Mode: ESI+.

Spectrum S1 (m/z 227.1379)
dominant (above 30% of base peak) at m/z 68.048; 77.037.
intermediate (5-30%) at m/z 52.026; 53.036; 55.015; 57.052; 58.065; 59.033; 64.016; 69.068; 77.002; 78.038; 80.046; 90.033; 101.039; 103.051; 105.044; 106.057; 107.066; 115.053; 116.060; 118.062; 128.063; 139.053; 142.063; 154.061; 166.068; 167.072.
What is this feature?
Tentatively cyclo(L-Leu-L-4-Hyp), CC(C)CC1NC(=O)C2CC(O)CN2C1=O or a related isomer (C11H18N2O3, [M+H]+). Class: Carboxylic acids and derivatives. A better scan would help confirm this. It comes off at 0.9 min.
Peaks: m/z 58.065 C3H8N+ (C8H11NO3 lost); m/z 68.048 C4H6N+ (C7H13NO3 lost); m/z 69.068 C5H9+ (C6H10N2O3 lost); m/z 90.033 C6H4N+ (C5H15NO3 lost); m/z 101.039 C8H5+ (C3H14N2O3 lost); m/z 103.051 C3H7N2O2+ (C8H12O lost); m/z 105.044 C6H5N2+ (C5H14O3 lost); m/z 115.053 C9H7+ (C2H12N2O3 lost)
Chance of each structure for C11H18N2O3 [M+H]+: cyclo(L-Leu-L-4-Hyp), CC(C)CC1NC(=O)C2CC(O)CN2C1=O 0.21; CC(C)CC1NC(=O)C2C(O)CCN2C1=O 0.05; CCC(C)C1NC(=O)C2CC(O)CN2C1=O 0.04; CCC(C)C1NC(=O)C2C(O)CCN2C1=O 0.04; not listed 0.66

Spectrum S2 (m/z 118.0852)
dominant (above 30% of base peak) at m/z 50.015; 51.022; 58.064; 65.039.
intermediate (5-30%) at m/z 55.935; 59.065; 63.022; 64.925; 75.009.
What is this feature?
Tentative composition C5H12NO2+. It comes off at 0.9 min.
Peaks: m/z 51.022 C4H3+ (CH9NO2 lost); m/z 58.064 C3H8N+ (C2H4O2 lost); m/z 65.039 C5H5+ (2 H2O + NH3 lost)

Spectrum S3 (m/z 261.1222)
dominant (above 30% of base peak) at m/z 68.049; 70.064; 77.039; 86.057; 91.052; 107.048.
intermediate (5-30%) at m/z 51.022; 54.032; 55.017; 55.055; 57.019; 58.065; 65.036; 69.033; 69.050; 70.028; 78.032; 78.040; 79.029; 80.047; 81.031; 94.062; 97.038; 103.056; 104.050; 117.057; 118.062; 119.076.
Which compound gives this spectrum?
Tentatively cyclo(tyrosyl-prolyl), O=C1NC(Cc2ccc(O)cc2)C(=O)N2CCCC12 or a related isomer (C14H16N2O3, [M+H]+). Class: Carboxylic acids and derivatives. It comes off at 0.9 min.
Peaks: m/z 51.022 C4H3+; m/z 54.032 C3H4N+; m/z 55.017 C3H3O+; m/z 55.055 C4H7+; m/z 58.065 C3H8N+; m/z 68.049 C4H6N+ (C10H11NO3 lost); m/z 69.033 C4H5O+ (C10H12N2O2 lost); m/z 70.028 C3H4NO+ (C11H13NO2 lost); m/z 70.064 C4H8N+ (C10H9NO3 lost); m/z 77.039 C6H5+ (C8H12N2O3 lost); m/z 78.032 C5H4N+ (C9H13NO3 lost); m/z 79.029 C4H3N2+ (C10H14O3 lost); m/z 97.038 C4H5N2O+ (C10H12O2 lost); m/z 104.050 C7H6N+ (C7H11NO3 lost); m/z 107.048 C7H7O+ (C7H10N2O2 lost)
Chance of each structure for C14H16N2O3 [M+H]+: cyclo(tyrosyl-prolyl), O=C1NC(Cc2ccc(O)cc2)C(=O)N2CCCC12 0.62; O=C1C2CCCN2C(=O)C(Cc2ccccc2)N1O (in silico) 0.03; not listed 0.35

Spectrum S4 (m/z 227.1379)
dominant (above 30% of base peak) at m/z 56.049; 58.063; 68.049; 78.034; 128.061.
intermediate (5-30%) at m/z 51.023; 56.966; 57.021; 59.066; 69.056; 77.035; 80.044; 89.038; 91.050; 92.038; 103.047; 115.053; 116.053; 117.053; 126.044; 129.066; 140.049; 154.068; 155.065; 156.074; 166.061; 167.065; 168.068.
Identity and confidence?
Tentative composition C11H19N2O3+. A better scan would help confirm this. It comes off at 0.9 min.
Peaks: m/z 51.023 C4H3+ (C7H16N2O3 lost); m/z 56.049 C3H6N+ (C8H13NO3 lost); m/z 68.049 C4H6N+ (C7H13NO3 lost); m/z 78.034 C5H4N+ (C6H15NO3 lost); m/z 89.038 C7H5+ (C4H14N2O3 lost); m/z 91.050 C2H7N2O2+ (C9H12O lost); m/z 115.053 C9H7+ (C2H12N2O3 lost); m/z 117.053 C5H9O3+ (C6H10N2 lost); m/z 129.066 C5H9N2O2+ (C6H10O lost)

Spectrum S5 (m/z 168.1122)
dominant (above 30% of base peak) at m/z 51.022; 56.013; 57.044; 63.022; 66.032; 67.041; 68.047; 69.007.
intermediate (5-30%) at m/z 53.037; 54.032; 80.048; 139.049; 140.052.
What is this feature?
Tentative composition C8H14N3O+. It comes off at 0.9 min.
Peaks: m/z 51.022 C4H3+ (C4H11N3O lost); m/z 53.037 C4H5+ (C4H9N3O lost); m/z 54.032 C3H4N+ (C5H10N2O lost); m/z 56.013 C2H2NO+ (C6H12N2 lost); m/z 57.044 C2H5N2+ (C6H9NO lost); m/z 63.022 C5H3+ (C3H11N3O lost); m/z 66.032 C4H4N+ (C4H10N2O lost); m/z 69.007 C2HN2O+ (C6H13N lost); m/z 80.048 C5H6N+ (C3H8N2O lost)
Chance of each structure for C8H13N3O [M+H]+: 5-(triazin-4-yl)pentan-1-ol, OCCCCCc1ccnnn1 0.16; Cn1nc(CO)c2c1CCNC2 0.04; 4-(dimethylamino)-1,5-dimethylpyrimidin-2-one, Cc1cn(C)c(=O)nc1N(C)C 0.04; not listed 0.76

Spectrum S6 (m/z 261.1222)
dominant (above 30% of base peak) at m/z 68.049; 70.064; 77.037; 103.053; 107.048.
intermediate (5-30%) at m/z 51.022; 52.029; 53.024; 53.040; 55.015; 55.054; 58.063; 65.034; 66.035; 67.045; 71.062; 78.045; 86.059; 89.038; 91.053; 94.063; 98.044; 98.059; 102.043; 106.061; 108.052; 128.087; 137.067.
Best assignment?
Tentatively cyclo(tyrosyl-prolyl), O=C1NC(Cc2ccc(O)cc2)C(=O)N2CCCC12 or a related isomer (C14H16N2O3, [M+H]+). Class: Carboxylic acids and derivatives. It comes off at 0.9 min.
Peaks: m/z 51.022 C4H3+; m/z 55.054 C4H7+; m/z 68.049 C4H6N+ (C10H11NO3 lost); m/z 70.064 C4H8N+ (C10H9NO3 lost); m/z 77.037 C6H5+ (C8H12N2O3 lost); m/z 86.059 C4H8NO+ (C10H9NO2 lost); m/z 89.038 C7H5+ (C7H12N2O3 lost); m/z 91.053 C7H7+ (C7H10N2O3 lost); m/z 94.063 C6H8N+ (C8H9NO3 lost); m/z 98.059 C5H8NO+ (C9H9NO2 lost); m/z 103.053 C8H7+ (C6H10N2O3 lost); m/z 107.048 C7H7O+ (C7H10N2O2 lost)
Chance of each structure for C14H16N2O3 [M+H]+: cyclo(tyrosyl-prolyl), O=C1NC(Cc2ccc(O)cc2)C(=O)N2CCCC12 0.62; O=C1C2CCCN2C(=O)C(Cc2ccccc2)N1O (in silico) 0.03; not listed 0.35

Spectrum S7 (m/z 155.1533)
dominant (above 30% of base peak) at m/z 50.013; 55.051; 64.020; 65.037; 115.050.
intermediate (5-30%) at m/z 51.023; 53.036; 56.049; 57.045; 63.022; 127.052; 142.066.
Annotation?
The ion is C9H19N2+. A better scan would help confirm this. Much of the strong signal is not assigned to this ion. It comes off at 0.9 min.

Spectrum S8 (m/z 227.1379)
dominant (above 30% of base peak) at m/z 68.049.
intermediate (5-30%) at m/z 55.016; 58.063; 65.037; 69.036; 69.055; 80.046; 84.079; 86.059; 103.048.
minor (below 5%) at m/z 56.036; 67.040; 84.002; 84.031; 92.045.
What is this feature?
Likely formula C11H18N2O3 ([M+H]+, ion C11H19N2O3+). A better scan would help confirm this. It comes off at 0.9 min.
Peaks: m/z 68.049 C4H6N+ (C7H13NO3 lost); m/z 86.059 C4H8NO+ (C7H11NO2 lost)
Chance of each structure for C11H18N2O3 [M+H]+: CC(C)CC1NC(=O)C2C(O)CCN2C1=O 0.09; cyclo(L-Leu-L-4-Hyp), CC(C)CC1NC(=O)C2CC(O)CN2C1=O 0.08; CCC(C)C1NC(=O)C2C(O)CCN2C1=O 0.06; CCC(C)C1NC(=O)C2CC(O)CN2C1=O 0.03; not listed 0.74

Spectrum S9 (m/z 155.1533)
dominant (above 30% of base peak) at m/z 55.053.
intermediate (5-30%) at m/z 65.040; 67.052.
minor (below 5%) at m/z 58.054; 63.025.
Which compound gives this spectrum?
Likely formula C9H18N2 ([M+H]+, ion C9H19N2+). It comes off at 0.9 min.
Peaks: m/z 55.053 C4H7+ (C5H12N2 lost); m/z 65.040 C5H5+ (C4H14N2 lost)

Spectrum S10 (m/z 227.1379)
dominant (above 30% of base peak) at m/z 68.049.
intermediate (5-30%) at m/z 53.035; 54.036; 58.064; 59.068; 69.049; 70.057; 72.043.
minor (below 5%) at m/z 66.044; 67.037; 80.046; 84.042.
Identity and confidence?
Tentatively cyclo(L-Leu-L-4-Hyp), CC(C)CC1NC(=O)C2CC(O)CN2C1=O or a related isomer (C11H18N2O3, [M+H]+). Class: Carboxylic acids and derivatives. A better scan would help confirm this. It comes off at 0.9 min.
Peaks: m/z 58.064 C3H8N+ (C8H11NO3 lost); m/z 68.049 C4H6N+ (C7H13NO3 lost); m/z 72.043 C3H6NO+ (C8H13NO2 lost)
Chance of each structure for C11H18N2O3 [M+H]+: cyclo(L-Leu-L-4-Hyp), CC(C)CC1NC(=O)C2CC(O)CN2C1=O 0.21; CC(C)CC1NC(=O)C2C(O)CCN2C1=O 0.05; CCC(C)C1NC(=O)C2CC(O)CN2C1=O 0.04; CCC(C)C1NC(=O)C2C(O)CCN2C1=O 0.04; not listed 0.66

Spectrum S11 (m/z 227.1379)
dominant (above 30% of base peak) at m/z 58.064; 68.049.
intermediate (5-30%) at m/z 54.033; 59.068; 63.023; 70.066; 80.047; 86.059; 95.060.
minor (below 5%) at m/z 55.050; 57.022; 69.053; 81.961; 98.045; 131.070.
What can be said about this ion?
Tentatively cyclo(L-Leu-L-4-Hyp), CC(C)CC1NC(=O)C2CC(O)CN2C1=O or a related isomer (C11H18N2O3, [M+H]+). Class: Carboxylic acids and derivatives. It comes off at 1.0 min.
Peaks: m/z 54.033 C3H4N+ (C8H15NO3 lost); m/z 58.064 C3H8N+ (C8H11NO3 lost); m/z 63.023 C5H3+ (C6H16N2O3 lost); m/z 68.049 C4H6N+ (C7H13NO3 lost); m/z 70.066 C4H8N+ (C7H11NO3 lost); m/z 86.059 C4H8NO+ (C7H11NO2 lost); m/z 95.060 C5H7N2+ (C6H12O3 lost)
Chance of each structure for C11H18N2O3 [M+H]+: cyclo(L-Leu-L-4-Hyp), CC(C)CC1NC(=O)C2CC(O)CN2C1=O 0.22; CC(C)CC1NC(=O)C2C(O)CCN2C1=O 0.06; CCC(C)C1NC(=O)C2CC(O)CN2C1=O 0.04; CCC(C)C1NC(=O)C2C(O)CCN2C1=O 0.04; not listed 0.64

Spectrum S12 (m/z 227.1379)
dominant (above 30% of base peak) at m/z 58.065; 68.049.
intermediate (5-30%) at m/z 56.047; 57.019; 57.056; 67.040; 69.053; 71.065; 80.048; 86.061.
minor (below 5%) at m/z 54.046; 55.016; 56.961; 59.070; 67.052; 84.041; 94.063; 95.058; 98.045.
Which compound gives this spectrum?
Tentatively cyclo(L-Leu-L-4-Hyp), CC(C)CC1NC(=O)C2CC(O)CN2C1=O or a related isomer (C11H18N2O3, [M+H]+). Class: Carboxylic acids and derivatives. It comes off at 1.0 min.
Peaks: m/z 58.065 C3H8N+ (C8H11NO3 lost); m/z 68.049 C4H6N+ (C7H13NO3 lost); m/z 80.048 C5H6N+ (C6H13NO3 lost); m/z 86.061 C4H8NO+ (C7H11NO2 lost)
Chance of each structure for C11H18N2O3 [M+H]+: cyclo(L-Leu-L-4-Hyp), CC(C)CC1NC(=O)C2CC(O)CN2C1=O 0.22; CC(C)CC1NC(=O)C2C(O)CCN2C1=O 0.06; CCC(C)C1NC(=O)C2CC(O)CN2C1=O 0.04; CCC(C)C1NC(=O)C2C(O)CCN2C1=O 0.04; not listed 0.64

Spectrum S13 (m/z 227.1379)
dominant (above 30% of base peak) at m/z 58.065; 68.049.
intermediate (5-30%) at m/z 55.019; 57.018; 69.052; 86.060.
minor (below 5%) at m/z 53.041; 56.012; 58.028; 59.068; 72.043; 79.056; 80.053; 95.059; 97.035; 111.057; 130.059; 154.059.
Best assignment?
Tentatively cyclo(L-Leu-L-4-Hyp), CC(C)CC1NC(=O)C2CC(O)CN2C1=O or a related isomer (C11H18N2O3, [M+H]+). Class: Carboxylic acids and derivatives. It comes off at 1.0 min.
Peaks: m/z 55.019 C3H3O+ (C8H16N2O2 lost); m/z 58.028 C2H4NO+ (C9H15NO2 lost); m/z 58.065 C3H8N+ (C8H11NO3 lost); m/z 68.049 C4H6N+ (C7H13NO3 lost); m/z 86.060 C4H8NO+ (C7H11NO2 lost)
Chance of each structure for C11H18N2O3 [M+H]+: cyclo(L-Leu-L-4-Hyp), CC(C)CC1NC(=O)C2CC(O)CN2C1=O 0.22; CC(C)CC1NC(=O)C2C(O)CCN2C1=O 0.06; CCC(C)C1NC(=O)C2CC(O)CN2C1=O 0.04; CCC(C)C1NC(=O)C2C(O)CCN2C1=O 0.04; not listed 0.64

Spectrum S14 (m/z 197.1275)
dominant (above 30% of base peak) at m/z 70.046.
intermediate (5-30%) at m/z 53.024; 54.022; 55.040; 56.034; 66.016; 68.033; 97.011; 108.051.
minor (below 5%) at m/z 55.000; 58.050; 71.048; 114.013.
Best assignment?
Tentative composition C10H17N2O2+. A better scan would help confirm this. Much of the strong signal is not assigned to this ion. It comes off at 1.0 min.

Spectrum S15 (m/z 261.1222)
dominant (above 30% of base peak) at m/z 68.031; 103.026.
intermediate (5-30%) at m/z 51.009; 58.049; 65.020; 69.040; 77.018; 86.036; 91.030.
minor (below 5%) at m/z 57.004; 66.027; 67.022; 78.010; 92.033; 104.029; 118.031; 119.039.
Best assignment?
The ion is C14H17N2O3+. A better scan would help confirm this. Much of the strong signal is not assigned to this ion. It comes off at 1.0 min.

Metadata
Organism or sample type: Antarctic bacteria
Mass spectrometer: Agilent QTOF
Study: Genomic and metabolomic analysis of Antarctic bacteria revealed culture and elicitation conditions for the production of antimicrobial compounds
